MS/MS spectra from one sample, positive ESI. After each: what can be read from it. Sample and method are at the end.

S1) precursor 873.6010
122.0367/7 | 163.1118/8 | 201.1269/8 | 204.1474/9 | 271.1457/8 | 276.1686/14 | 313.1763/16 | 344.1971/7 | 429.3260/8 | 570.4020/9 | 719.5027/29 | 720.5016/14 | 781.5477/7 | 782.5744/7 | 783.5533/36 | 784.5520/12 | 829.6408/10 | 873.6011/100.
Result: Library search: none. Formula: undetermined. Small ions: 163.1118 C11H15O+. RT 13.6 min.

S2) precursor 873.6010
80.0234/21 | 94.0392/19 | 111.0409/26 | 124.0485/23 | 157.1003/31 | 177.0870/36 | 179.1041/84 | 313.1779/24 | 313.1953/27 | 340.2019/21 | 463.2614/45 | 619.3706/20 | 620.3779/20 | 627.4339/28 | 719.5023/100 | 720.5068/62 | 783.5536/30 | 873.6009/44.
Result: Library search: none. Formula: undetermined. Small ions: 157.1003 C12H13+, 94.0392 C4H4N3+, 80.0234 C3H2N3+. RT 13.6 min.

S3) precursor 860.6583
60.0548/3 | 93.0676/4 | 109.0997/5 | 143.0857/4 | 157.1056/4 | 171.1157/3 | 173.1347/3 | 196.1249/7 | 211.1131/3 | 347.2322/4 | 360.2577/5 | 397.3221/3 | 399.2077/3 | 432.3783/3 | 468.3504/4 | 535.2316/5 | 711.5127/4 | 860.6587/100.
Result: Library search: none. Formula: undetermined. Small ions: 143.0857 C11H11+. RT 13.6 min.

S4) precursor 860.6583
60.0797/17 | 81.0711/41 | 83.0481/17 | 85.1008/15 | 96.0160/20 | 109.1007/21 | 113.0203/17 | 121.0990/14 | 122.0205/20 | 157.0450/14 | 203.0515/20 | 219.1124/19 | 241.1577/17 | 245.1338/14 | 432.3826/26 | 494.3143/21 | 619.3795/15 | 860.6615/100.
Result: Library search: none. Formula: undetermined. Small ions: 109.1007 C8H13+, 85.1008 C6H13+. RT 13.6 min.

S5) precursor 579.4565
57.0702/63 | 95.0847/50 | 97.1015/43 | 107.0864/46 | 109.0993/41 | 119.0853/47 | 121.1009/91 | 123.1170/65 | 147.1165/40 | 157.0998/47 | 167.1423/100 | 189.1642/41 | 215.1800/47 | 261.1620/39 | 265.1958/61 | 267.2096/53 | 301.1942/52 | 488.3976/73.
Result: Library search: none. Formula: undetermined. Small ions: 147.1165 C11H15+, 123.1170 C9H15+, 121.1009 C9H13+, 119.0853 C9H11+, 97.1015 C7H13+, 95.0847 C7H11+, 57.0702 C4H9+. RT 13.6 min.

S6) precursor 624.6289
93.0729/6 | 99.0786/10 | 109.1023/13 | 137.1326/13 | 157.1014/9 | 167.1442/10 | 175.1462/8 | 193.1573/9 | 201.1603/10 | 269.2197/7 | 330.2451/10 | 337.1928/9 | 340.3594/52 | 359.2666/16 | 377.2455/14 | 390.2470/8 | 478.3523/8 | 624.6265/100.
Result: Best ion formula, uncertain: C40H82NO3+. A better scan would help confirm this. RT 13.6 min.

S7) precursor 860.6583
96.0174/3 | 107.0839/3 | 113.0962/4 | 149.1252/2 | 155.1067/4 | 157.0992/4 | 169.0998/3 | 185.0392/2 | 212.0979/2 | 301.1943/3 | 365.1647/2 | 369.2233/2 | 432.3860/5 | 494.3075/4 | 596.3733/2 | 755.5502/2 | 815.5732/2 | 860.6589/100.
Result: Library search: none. Formula: undetermined. Small ions: 155.1067 C9H15O2+, 113.0962 C7H13O+. RT 13.6 min.

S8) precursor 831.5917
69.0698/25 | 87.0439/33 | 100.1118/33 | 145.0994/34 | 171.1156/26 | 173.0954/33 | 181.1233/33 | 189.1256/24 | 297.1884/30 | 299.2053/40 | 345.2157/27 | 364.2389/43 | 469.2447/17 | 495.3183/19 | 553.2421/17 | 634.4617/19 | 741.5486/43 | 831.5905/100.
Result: Best ion formula, uncertain: C45H85NO10P+. The selected precursor is its M+1 isotope peak. RT 13.6 min.

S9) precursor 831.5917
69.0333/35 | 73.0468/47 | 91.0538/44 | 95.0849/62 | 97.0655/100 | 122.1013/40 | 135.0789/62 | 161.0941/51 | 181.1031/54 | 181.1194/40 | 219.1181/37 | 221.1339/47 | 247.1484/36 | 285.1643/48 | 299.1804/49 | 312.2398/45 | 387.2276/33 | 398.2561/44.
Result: Best ion formula, uncertain: C45H85NO10P+. RT 13.6 min.

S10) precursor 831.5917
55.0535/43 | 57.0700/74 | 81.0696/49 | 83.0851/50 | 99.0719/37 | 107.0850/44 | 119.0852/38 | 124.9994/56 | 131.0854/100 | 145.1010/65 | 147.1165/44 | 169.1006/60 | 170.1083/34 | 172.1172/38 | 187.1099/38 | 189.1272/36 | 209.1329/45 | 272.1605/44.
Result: Best ion formula, uncertain: C45H85NO10P+. RT 13.6 min.

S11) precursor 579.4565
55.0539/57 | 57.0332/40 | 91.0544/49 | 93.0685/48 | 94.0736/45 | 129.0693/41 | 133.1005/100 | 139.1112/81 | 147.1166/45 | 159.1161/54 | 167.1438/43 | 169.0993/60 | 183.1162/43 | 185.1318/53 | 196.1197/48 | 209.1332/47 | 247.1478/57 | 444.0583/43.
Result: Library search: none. Formula: undetermined. Small ions: 167.1438 C11H19O+, 159.1161 C12H15+, 147.1166 C11H15+, 133.1005 C10H13+, 129.0693 C10H9+, 91.0544 C7H7+, 57.0332 C3H5O+, 55.0539 C4H7+. Commonly read as 91.0544 (benzyl or tropylium), though other structures fit. RT 13.6 min.

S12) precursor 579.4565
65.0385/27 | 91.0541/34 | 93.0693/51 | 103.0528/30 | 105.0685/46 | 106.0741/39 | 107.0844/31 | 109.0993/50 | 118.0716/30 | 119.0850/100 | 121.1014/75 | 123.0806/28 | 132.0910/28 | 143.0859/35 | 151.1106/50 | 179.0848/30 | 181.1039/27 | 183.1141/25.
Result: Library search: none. Formula: undetermined. Small ions: 143.0859 C11H11+, 123.0806 C8H11O+, 121.1014 C9H13+, 119.0850 C9H11+, 93.0693 C7H9+, 91.0541 C7H7+, 65.0385 C5H5+. Commonly read as 91.0541 (benzyl or tropylium), though other structures fit. RT 13.6 min.

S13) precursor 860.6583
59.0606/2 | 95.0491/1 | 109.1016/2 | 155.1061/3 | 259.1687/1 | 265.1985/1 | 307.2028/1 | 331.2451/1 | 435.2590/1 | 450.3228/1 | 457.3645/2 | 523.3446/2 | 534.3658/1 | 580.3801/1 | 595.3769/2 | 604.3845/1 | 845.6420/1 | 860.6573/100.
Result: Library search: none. Formula: undetermined. Small ions: 109.1016 C8H13+, 95.0491 C6H7O+, 59.0606 C2H7N2+. RT 13.6 min.

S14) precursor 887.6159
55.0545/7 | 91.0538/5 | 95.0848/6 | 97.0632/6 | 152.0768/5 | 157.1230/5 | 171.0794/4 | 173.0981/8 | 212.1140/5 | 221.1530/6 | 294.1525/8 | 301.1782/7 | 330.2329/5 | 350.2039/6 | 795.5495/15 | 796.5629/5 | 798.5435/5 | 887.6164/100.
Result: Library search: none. Formula: undetermined. Small ions: 157.1230 C9H17O2+, 95.0848 C7H11+, 91.0538 C7H7+, 55.0545 C4H7+. Commonly read as 91.0538 (benzyl or tropylium), though other structures fit. RT 13.6 min.

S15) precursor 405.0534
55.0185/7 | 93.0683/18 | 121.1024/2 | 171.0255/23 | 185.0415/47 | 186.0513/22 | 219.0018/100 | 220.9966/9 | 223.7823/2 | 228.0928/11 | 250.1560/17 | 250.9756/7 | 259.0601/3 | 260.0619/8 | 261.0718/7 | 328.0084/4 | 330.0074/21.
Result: Best ion formula, uncertain: C24H18ClS2+. A better scan would help confirm this. (p = 0.74). RT 13.6 min.

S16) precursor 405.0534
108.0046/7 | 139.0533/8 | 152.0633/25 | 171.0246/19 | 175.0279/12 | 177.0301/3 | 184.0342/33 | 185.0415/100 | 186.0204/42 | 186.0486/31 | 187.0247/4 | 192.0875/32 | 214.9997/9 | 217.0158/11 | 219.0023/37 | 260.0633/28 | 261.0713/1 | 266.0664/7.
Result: Fragment formulas: 219.0023 C12H8ClS+, 185.0415 C12H9S+, 139.0533 C11H7+. Best ion formula, uncertain: C24H18ClS2+. RT 13.6 min.

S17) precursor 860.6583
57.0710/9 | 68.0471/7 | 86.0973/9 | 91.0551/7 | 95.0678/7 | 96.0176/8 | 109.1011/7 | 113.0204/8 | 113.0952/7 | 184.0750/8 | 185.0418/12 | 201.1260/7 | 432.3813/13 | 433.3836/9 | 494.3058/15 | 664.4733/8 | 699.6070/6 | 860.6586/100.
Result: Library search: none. Formula: undetermined. Small ions: 109.1011 C8H13+. RT 13.7 min.

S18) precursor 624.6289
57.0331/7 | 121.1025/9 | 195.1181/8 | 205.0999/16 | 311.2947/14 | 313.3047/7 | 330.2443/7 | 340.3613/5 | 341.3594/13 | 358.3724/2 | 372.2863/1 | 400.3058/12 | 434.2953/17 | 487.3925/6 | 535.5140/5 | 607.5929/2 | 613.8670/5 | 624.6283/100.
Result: Main product ions: 311.2947 C20H39O2+, 57.0331 C3H5O+. Best ion formula, uncertain: C40H82NO3+. RT 13.7 min.

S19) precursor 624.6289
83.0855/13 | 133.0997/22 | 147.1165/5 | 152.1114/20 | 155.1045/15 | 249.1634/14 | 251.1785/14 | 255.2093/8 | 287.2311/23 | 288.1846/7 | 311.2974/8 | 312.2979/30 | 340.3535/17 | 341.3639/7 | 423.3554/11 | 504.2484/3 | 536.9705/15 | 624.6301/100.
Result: The ion is C40H82NO3+. A better scan would help confirm this. Some main peaks are unassigned, so the spectrum may be mixed. RT 13.7 min.

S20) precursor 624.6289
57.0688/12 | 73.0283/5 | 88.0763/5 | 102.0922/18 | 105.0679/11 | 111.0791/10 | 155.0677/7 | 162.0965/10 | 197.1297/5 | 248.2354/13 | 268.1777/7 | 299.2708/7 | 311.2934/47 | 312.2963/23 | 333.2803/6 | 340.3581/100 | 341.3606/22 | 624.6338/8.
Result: C40H82NO3+; most likely C40H81NO3 as [M+H]+. No structure assigned. A better scan would help confirm this. (p = 0.75). RT 13.7 min.
Structure candidates for C40H81NO3 [M+H]+, most likely first: 2-[2-hydroxyethyl(octadecyl)amino]ethyl octadecanoate, CCCCCCCCCCCCCCCCCCN(CCO)CCOC(=O)CCCCCCCCCCCCCCCCC, p=15%; none of these, p=85%

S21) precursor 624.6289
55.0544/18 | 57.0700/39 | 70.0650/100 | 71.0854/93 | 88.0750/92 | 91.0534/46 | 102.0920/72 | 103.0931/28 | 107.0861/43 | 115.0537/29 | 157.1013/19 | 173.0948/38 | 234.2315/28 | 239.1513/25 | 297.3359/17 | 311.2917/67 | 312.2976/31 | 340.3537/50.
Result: Peaks explained: 102.0920 C5H12NO+, 88.0750 C4H10NO+, 71.0854 C5H11+, 70.0650 C4H8N+. C40H82NO3+; most likely C40H81NO3 as [M+H]+. No structure assigned. (p = 0.80). RT 13.7 min.
Structure candidates for C40H81NO3 [M+H]+, most likely first: 2-[2-hydroxyethyl(octadecyl)amino]ethyl octadecanoate, CCCCCCCCCCCCCCCCCCN(CCO)CCOC(=O)CCCCCCCCCCCCCCCCC, p=20%; none of these, p=80%

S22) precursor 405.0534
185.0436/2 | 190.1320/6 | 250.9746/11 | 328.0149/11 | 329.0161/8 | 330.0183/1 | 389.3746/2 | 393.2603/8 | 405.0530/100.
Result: Best ion formula, uncertain: C24H18ClS2+. A better scan would help confirm this. RT 13.7 min.

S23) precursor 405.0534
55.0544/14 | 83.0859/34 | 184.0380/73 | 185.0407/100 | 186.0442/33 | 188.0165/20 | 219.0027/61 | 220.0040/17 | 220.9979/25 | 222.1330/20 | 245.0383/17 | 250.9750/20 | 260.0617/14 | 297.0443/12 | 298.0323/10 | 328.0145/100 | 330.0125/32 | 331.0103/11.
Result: Best ion formula, uncertain: C24H18ClS2+. A better scan would help confirm this. RT 13.7 min.

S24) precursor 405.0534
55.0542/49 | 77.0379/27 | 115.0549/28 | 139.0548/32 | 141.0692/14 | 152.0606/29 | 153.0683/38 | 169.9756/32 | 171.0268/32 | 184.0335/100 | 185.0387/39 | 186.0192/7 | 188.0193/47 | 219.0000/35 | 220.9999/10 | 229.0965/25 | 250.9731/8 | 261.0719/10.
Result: Best ion formula, uncertain: C24H18ClS2+. A better scan would help confirm this. (p = 0.74). RT 13.7 min.

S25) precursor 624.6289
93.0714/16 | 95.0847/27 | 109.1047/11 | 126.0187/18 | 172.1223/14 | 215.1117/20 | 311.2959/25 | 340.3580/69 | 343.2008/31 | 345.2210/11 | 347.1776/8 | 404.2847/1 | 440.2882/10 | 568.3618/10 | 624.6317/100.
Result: Main product ions: 340.3580 C22H46NO+, 311.2959 C20H39O2+, 95.0847 C7H11+. The ion is C40H82NO3+. RT 13.7 min.

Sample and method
Organism or sample type: Tunicata
MS platform: 6545 Q-TOF LC/MS
Preparation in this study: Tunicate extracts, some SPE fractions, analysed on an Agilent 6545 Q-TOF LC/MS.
Method: Agilent 6545 Q-TOF LC/MS
Material: tunicate
Data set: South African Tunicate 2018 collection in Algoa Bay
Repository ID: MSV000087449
